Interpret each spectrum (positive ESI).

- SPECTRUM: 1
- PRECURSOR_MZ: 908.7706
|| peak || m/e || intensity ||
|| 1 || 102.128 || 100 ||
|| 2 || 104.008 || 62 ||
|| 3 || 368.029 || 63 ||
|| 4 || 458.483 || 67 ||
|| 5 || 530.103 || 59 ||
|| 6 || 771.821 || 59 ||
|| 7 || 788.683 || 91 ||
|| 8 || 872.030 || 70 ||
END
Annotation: Ion formula probably C58H102NO6+. Eluted at 11.2 min. Collision energy 23.

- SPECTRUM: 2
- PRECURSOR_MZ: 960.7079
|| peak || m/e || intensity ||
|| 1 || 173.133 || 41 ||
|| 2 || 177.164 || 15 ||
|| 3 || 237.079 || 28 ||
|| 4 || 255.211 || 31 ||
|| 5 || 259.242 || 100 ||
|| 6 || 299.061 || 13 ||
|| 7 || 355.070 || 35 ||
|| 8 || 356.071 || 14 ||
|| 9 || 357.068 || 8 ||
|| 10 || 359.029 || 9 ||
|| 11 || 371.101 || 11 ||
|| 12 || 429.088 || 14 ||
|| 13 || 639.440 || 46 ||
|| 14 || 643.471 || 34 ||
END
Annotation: Ion formula probably C63H94NO6+. A better scan would help confirm this. Eluted at 11.1 min. Collision energy 23.
Assigned peaks: 173.133 C13H17+; 177.164 C13H21+; 255.211 C19H27+; 259.242 C19H31+; 639.440 C43H59O4+; 643.471 C43H63O4+

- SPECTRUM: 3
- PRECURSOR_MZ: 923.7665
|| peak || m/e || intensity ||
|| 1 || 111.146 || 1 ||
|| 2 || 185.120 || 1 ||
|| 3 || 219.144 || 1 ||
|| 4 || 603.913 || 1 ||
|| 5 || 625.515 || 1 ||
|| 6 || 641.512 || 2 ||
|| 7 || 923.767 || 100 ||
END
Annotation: Ion formula probably C57H104NaO7+. Eluted at 11.2 min. Collision energy 23.
Assigned peaks: 625.515 C39H70NaO4+; 923.767 C57H104NaO7+ precursor

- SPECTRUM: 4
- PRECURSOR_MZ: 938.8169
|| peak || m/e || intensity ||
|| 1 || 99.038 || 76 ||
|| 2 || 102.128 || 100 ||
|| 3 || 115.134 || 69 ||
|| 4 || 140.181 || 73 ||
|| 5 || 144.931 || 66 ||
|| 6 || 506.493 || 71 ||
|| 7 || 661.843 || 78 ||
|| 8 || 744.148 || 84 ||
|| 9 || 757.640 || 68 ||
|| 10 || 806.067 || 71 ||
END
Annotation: Ion formula probably C60H108NO6+. Eluted at 11.1 min. Collision energy 23.

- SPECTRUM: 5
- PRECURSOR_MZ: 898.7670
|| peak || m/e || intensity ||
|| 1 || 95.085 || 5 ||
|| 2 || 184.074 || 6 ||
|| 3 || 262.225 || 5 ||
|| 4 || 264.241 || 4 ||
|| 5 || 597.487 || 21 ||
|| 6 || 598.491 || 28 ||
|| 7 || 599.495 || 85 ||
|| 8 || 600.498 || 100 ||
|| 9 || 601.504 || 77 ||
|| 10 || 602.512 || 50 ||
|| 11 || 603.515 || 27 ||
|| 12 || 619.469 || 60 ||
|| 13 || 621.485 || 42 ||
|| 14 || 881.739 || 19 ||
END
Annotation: Mass differences fit NH3 to 881.739. No confident formula. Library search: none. Eluted at 11.2 min. Collision energy 23.

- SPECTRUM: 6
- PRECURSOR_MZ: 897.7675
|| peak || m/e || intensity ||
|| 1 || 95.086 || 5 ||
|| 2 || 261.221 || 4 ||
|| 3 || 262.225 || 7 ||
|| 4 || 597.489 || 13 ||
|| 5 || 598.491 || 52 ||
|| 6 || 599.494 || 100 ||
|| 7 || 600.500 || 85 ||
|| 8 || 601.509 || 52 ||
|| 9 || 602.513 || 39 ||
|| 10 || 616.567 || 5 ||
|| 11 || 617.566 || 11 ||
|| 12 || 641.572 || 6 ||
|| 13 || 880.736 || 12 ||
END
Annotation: Ion formula probably C56H101N2O6+. Another ion of the same compound would help confirm this. Eluted at 11.2 min. Collision energy 23.
Assigned peaks: 95.086 C7H11+; 261.221 C18H29O+; 597.489 C39H65O4+; 600.500 C38H66NO4+; 602.513 C38H68NO4+; 616.567 C40H74NO3+; 617.566 C44H73O+; 641.572 C39H77O6+; 880.736 C56H98NO6+

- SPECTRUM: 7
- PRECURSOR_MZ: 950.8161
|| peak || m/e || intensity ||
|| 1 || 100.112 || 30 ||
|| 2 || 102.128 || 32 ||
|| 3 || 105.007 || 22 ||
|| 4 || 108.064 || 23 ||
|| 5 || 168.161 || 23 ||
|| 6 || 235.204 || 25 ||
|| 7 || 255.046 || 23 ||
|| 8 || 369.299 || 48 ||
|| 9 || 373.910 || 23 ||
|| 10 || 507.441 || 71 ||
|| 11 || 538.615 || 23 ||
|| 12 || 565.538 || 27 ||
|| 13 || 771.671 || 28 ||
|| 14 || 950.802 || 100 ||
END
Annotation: Ion formula probably C61H108NO6+. Eluted at 11.2 min. Collision energy 23.

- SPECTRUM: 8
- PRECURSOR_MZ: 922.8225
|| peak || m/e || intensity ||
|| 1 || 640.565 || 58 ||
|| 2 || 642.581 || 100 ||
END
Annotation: Ion formula probably C60H108NO5+. The spectrum may be mixed. Eluted at 11.3 min. Collision energy 23.
Assigned peaks: 640.565 C42H74NO3+; 642.581 C42H76NO3+

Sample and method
Source: Homo sapiens
Instrument: Thermo Orbitrap Exploris 240
Preparation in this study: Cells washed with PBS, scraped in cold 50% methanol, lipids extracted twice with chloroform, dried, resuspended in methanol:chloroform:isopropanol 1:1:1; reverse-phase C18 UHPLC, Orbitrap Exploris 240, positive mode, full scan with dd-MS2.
Sample: strain: HFF-hTERT fibroblasts; time: 72 hours post infection; treatment: HCMV infection (TB40/E-GFP); material: cultured fibroblast cells
Dataset: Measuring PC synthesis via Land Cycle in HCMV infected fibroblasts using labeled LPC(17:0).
